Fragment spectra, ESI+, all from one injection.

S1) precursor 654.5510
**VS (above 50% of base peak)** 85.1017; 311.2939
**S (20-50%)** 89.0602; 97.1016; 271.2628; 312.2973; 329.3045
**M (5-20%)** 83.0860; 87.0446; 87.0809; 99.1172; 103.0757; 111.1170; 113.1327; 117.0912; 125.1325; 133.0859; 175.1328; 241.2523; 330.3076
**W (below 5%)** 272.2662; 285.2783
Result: Small ions: 125.1325 C9H17+, 113.1327 C8H17+, 111.1170 C8H15+, 99.1172 C7H15+, 97.1016 C7H13+, 89.0602 C4H9O2+, 87.0446 C4H7O2+, 85.1017 C6H13+, 83.0860 C6H11+. Possible markers: 89.0602 (polyethylene glycol unit). tR 371 s.

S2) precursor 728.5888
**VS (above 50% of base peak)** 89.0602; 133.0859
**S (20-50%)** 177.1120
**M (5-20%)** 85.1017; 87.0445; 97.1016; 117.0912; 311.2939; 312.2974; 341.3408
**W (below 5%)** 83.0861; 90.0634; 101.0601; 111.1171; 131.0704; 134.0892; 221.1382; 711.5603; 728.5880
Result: [M+NH4]+ of C38H78O11; a weak lead is CCCCCCCCCCCCCCCCCCOCCOCCOCCOCCOCCOCCOCCOCCOCCOCCO or something close to it. Class: Organooxygen compounds. Estimated probability 0.53. tR 371 s.
Annotated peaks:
  83.0861 C6H11+
  85.1017 C6H13+
  87.0445 C4H7O2+
  97.1016 C7H13+
  101.0601 C5H9O2+
  111.1171 C8H15+
  117.0912 C6H13O2+
  311.2939 C20H39O2+
  341.3408 C22H45O2+
  728.5880 precursor
Ranked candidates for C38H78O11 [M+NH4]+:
  CCCCCCCCCCCCCCCCCCOCCOCCOCCOCCOCCOCCOCCOCCOCCOCCO: 0.53
  not listed: 0.47

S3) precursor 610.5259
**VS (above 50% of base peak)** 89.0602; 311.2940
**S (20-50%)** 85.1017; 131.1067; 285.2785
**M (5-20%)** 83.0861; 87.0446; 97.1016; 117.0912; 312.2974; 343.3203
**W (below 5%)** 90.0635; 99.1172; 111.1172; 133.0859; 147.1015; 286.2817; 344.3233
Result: Best ion formula, uncertain: C33H72NO8+. Estimated probability 0.66. tR 374 s.
Annotated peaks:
  83.0861 C6H11+
  85.1017 C6H13+
  87.0446 C4H7O2+
  97.1016 C7H13+
  117.0912 C6H13O2+
  131.1067 C7H15O2+
  147.1015 C7H15O3+
  285.2785 C18H37O2+
  311.2940 C20H39O2+
Ranked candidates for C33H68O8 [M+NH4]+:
  CCCCCCCCCCCCCCOCC(C)OCC(C)OCC(C)OCC(C)OCC(C)OCCOCCO: 0.11
  CCCCCCCCCCCCCCOCCOCCOC(C)COC(C)COC(C)COC(C)COC(C)CO (in silico): 0.03
  not listed: 0.86

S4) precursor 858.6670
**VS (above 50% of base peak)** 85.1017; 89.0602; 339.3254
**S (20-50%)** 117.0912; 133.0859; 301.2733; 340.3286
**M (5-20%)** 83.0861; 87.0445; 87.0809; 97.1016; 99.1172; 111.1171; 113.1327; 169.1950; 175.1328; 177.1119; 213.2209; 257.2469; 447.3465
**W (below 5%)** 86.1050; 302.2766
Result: Small ions: 169.1950 C12H25+, 113.1327 C8H17+, 111.1171 C8H15+, 99.1172 C7H15+, 97.1016 C7H13+, 89.0602 C4H9O2+, 87.0445 C4H7O2+, 85.1017 C6H13+, 83.0861 C6H11+. Possible markers: 89.0602 (polyethylene glycol unit). tR 377 s.

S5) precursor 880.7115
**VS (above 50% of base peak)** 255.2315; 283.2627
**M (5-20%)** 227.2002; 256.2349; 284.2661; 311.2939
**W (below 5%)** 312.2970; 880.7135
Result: Best ion formula, uncertain: C48H98NO12+. This scan alone may not settle the call. Estimated probability 0.73. tR 378 s.
Annotated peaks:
  227.2002 C14H27O2+
  255.2315 C16H31O2+
  283.2627 C18H35O2+
  311.2939 C20H39O2+
  880.7135 precursor
Ranked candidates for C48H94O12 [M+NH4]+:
  CCCCCCCCCCCCCCCCCC(=O)OCCOCCOCCOCCOCCOCCOCCOCCOCCOC(=O)CCCCCCCCCCC: 0.33
  not listed: 0.67

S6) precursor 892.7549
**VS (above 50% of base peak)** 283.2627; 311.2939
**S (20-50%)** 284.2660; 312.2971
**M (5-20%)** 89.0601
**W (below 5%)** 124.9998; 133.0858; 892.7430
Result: [M+NH4]+ of C50H98O11; a weak lead is CCCCCCCCCCCCCCCCCC(=O)OCCOCCOCCOCCOCCOCCOCCOCCOC(=O)CCCCCCCCCCCCCCC or something close to it. This scan alone may not settle the call. Estimated probability 0.51. tR 382 s.
Annotated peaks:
  283.2627 C18H35O2+
  311.2939 C20H39O2+
  892.7430 precursor
Ranked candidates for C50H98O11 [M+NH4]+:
  CCCCCCCCCCCCCCCCCC(=O)OCCOCCOCCOCCOCCOCCOCCOCCOC(=O)CCCCCCCCCCCCCCC: 0.51
  not listed: 0.49

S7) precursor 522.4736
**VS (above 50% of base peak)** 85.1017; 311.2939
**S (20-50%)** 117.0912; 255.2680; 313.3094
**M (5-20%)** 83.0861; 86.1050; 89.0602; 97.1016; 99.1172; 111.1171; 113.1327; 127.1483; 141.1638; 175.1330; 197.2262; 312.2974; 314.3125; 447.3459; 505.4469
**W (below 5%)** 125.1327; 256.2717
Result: C29H64NO6+; most likely C29H60O6 as [M+NH4]+. No structure assigned. Estimated probability 0.77. tR 384 s.
Annotated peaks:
  83.0861 C6H11+
  85.1017 C6H13+
  97.1016 C7H13+
  99.1172 C7H15+
  111.1171 C8H15+
  113.1327 C8H17+
  117.0912 C6H13O2+
  125.1327 C9H17+
  127.1483 C9H19+
  141.1638 C10H21+
  175.1330 C9H19O3+
  197.2262 C14H29+
  255.2680 C17H35O+
  505.4469 C29H61O6+
Ranked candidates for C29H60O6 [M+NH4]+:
  CCCCCCCCCCCCCCOCC(C)OCC(C)OCC(C)OCC(C)OCC(C)O (in silico): 0.18
  not listed: 0.82

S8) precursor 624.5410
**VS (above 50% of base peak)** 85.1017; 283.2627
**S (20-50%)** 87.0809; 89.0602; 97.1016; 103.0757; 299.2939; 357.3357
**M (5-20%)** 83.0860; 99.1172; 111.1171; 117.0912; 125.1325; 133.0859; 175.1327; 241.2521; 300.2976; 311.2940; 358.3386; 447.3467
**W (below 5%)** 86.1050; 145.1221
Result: [M+NH4]+ of C34H70O8; a weak lead is CCCCCCCCCCCCCCCOCC(C)OCC(C)OCC(C)OCC(C)OCC(C)OCCOCCO or something close to it. Class: Organooxygen compounds. Estimated probability 0.51. tR 385 s.
Annotated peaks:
  83.0860 C6H11+
  85.1017 C6H13+
  87.0809 C5H11O+
  97.1016 C7H13+
  99.1172 C7H15+
  103.0757 C5H11O2+
  111.1171 C8H15+
  117.0912 C6H13O2+
  125.1325 C9H17+
  145.1221 C8H17O2+
  175.1327 C9H19O3+
  241.2521 C16H33O+
  283.2627 C18H35O2+
  299.2939 C19H39O2+
  311.2940 C20H39O2+

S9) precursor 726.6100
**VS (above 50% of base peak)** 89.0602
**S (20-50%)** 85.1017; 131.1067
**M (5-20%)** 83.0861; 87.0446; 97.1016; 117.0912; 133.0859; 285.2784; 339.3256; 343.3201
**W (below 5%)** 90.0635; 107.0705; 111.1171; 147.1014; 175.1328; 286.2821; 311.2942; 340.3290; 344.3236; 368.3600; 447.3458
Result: Small ions: 97.1016 C7H13+, 89.0602 C4H9O2+, 87.0446 C4H7O2+, 85.1017 C6H13+, 83.0861 C6H11+. Possible markers: 89.0602 (polyethylene glycol unit). tR 388 s.

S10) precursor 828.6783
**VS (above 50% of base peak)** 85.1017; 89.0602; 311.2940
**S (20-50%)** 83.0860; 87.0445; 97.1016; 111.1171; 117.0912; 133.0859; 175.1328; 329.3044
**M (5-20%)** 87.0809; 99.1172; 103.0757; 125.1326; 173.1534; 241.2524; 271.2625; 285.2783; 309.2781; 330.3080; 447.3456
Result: Best ion formula, uncertain: C44H94NO12+. Estimated probability 0.71. tR 396 s.
Annotated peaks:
  83.0860 C6H11+
  85.1017 C6H13+
  87.0445 C4H7O2+
  87.0809 C5H11O+
  97.1016 C7H13+
  99.1172 C7H15+
  103.0757 C5H11O2+
  111.1171 C8H15+
  117.0912 C6H13O2+
  125.1326 C9H17+
  173.1534 C10H21O2+
  175.1328 C9H19O3+
  241.2524 C16H33O+
  271.2625 C17H35O2+
  285.2783 C18H37O2+
  309.2781 C20H37O2+
  311.2940 C20H39O2+
  329.3044 C20H41O3+
  447.3456 C28H47O4+

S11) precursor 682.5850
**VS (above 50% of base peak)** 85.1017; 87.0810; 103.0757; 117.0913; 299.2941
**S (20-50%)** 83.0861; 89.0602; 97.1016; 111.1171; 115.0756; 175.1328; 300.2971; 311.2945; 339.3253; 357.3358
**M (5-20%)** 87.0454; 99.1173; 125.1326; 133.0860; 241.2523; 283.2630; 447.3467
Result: Best ion formula, uncertain: C37H80NO9+. Estimated probability 0.56. tR 397 s.
Annotated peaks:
  83.0861 C6H11+
  85.1017 C6H13+
  87.0454 C4H7O2+
  87.0810 C5H11O+
  97.1016 C7H13+
  99.1173 C7H15+
  103.0757 C5H11O2+
  111.1171 C8H15+
  115.0756 C6H11O2+
  117.0913 C6H13O2+
  125.1326 C9H17+
  175.1328 C9H19O3+
  241.2523 C16H33O+
  283.2630 C18H35O2+
  299.2941 C19H39O2+
  311.2945 C20H39O2+
  339.3253 C22H43O2+
  357.3358 C22H45O3+

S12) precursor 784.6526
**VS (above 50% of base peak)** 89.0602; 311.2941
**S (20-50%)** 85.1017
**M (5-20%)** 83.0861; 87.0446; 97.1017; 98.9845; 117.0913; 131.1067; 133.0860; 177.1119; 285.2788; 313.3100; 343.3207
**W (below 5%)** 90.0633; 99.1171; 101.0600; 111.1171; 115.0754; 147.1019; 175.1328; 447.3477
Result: Best ion formula, uncertain: C42H90NO11+. Estimated probability 0.60. tR 402 s.
Annotated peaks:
  83.0861 C6H11+
  85.1017 C6H13+
  87.0446 C4H7O2+
  97.1017 C7H13+
  101.0600 C5H9O2+
  111.1171 C8H15+
  117.0913 C6H13O2+
  131.1067 C7H15O2+
  175.1328 C9H19O3+
  285.2788 C18H37O2+
  311.2941 C20H39O2+
  313.3100 C20H41O2+
  343.3207 C21H43O3+

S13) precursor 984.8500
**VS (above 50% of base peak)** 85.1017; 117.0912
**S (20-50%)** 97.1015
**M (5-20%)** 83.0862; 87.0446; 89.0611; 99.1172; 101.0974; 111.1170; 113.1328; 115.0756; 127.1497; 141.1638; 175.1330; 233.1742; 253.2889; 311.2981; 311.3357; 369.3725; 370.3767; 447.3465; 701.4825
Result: Small ions: 141.1638 C10H21+, 127.1497 C9H19+, 113.1328 C8H17+, 111.1170 C8H15+, 99.1172 C7H15+, 97.1015 C7H13+, 89.0611 C4H9O2+, 87.0446 C4H7O2+, 85.1017 C6H13+, 83.0862 C6H11+. tR 413 s.

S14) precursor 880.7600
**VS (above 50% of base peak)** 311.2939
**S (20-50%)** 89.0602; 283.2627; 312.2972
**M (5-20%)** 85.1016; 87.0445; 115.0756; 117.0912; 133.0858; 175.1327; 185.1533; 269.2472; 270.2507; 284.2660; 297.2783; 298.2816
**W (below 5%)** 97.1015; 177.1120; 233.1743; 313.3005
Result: Best ion formula, uncertain: C53H102NO8+. This spectrum alone may not be enough to confirm it. Estimated probability 0.66. tR 421 s.
Annotated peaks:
  85.1016 C6H13+
  87.0445 C4H7O2+
  115.0756 C6H11O2+
  117.0912 C6H13O2+
  175.1327 C9H19O3+
  185.1533 C11H21O2+
  269.2472 C17H33O2+
  283.2627 C18H35O2+
  297.2783 C19H37O2+
  311.2939 C20H39O2+

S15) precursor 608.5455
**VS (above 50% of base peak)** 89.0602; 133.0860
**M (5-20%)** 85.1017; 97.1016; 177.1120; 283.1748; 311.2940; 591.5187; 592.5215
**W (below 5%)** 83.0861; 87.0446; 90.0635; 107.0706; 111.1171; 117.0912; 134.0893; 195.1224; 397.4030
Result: C34H74NO7+; most likely C34H70O7 as [M+NH4]+. No structure assigned. Estimated probability 0.88. tR 433 s.
Annotated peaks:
  85.1017 C6H13+
  97.1016 C7H13+
  117.0912 C6H13O2+
  283.1748 C12H27O7+
  311.2940 C20H39O2+
  591.5187 C34H71O7+
Ranked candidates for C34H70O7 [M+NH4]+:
  CCCCCCCCCCCCCCCCCCCCCCOCCOCCOCCOCCOCCOCCO (in silico): 0.15
  CCCCCCCCCCCCCCCCCCCCCOCC(C)OCCOCCOCCOCCOCCO (in silico): 0.03
  CCCCCCCCCCCCCCCCCCCCOCC(C)OCC(C)OCCOCCOCCOCCO (in silico): 0.03
  not listed: 0.79

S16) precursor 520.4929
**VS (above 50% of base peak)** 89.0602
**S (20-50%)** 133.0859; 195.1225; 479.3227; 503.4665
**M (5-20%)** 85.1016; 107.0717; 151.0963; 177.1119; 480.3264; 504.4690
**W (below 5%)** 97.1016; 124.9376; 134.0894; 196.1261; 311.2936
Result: [M+NH4]+ of C30H62O5; a weak lead is 2-[2-[2-(2-docosoxyethoxy)ethoxy]ethoxy]ethanol, CCCCCCCCCCCCCCCCCCCCCCOCCOCCOCCOCCO or something close to it. Estimated probability 0.54. tR 435 s.
Annotated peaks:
  85.1016 C6H13+
  97.1016 C7H13+
  107.0717 C4H11O3+
  151.0963 C6H15O4+
  195.1225 C8H19O5+
  503.4665 C30H63O5+
Ranked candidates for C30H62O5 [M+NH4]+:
  2-[2-[2-(2-docosoxyethoxy)ethoxy]ethoxy]ethanol, CCCCCCCCCCCCCCCCCCCCCCOCCOCCOCCOCCO: 0.54
  not listed: 0.46

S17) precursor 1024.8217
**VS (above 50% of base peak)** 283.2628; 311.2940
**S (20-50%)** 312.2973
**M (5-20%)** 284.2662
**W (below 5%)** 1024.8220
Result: Best ion formula, uncertain: C56H114NO14+. Estimated probability 0.61. tR 448 s.
Annotated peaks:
  283.2628 C18H35O2+
  311.2940 C20H39O2+
  1024.8220 precursor
Ranked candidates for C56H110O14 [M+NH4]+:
  CCCCCCCCCCCCCCCCCC(=O)OCCOCCOCCOCCOCCOCCOCCOCCOCCOCCOCCOC(=O)CCCCCCCCCCCCCCC: 0.53
  not listed: 0.47

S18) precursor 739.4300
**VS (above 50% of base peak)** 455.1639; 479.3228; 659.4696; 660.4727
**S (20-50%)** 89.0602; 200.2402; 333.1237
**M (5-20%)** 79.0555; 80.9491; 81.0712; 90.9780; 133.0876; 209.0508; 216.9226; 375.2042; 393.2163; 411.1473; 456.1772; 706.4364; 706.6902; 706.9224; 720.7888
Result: Small ions: 89.0602 C4H9O2+, 81.0712 C6H9+, 79.0555 C6H7+. Possible markers: 89.0602 (polyethylene glycol unit). tR 463 s.

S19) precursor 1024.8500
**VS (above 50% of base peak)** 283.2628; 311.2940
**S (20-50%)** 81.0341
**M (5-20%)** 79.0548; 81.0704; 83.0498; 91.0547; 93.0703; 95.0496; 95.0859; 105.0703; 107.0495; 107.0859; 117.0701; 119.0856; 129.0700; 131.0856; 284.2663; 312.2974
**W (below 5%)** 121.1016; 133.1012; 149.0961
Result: Small ions: 81.0704 C6H9+, 79.0548 C6H7+. tR 465 s.

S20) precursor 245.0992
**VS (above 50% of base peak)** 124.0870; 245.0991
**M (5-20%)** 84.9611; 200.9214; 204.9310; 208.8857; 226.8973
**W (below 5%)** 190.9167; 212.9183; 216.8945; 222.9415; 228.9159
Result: Formula candidates: C15H17OS+ 0.10. tR 528 s.

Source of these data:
Species: Homo sapiens
Mass spectrometer: Q Exactive
Preparation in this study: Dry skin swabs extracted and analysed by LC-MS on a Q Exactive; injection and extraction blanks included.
Material: skin swab, left hip (dry swab)
Time: 6 days since placement
Clinical group: post rupture
Dataset: Swabs from Forensics Body Decomposition Project
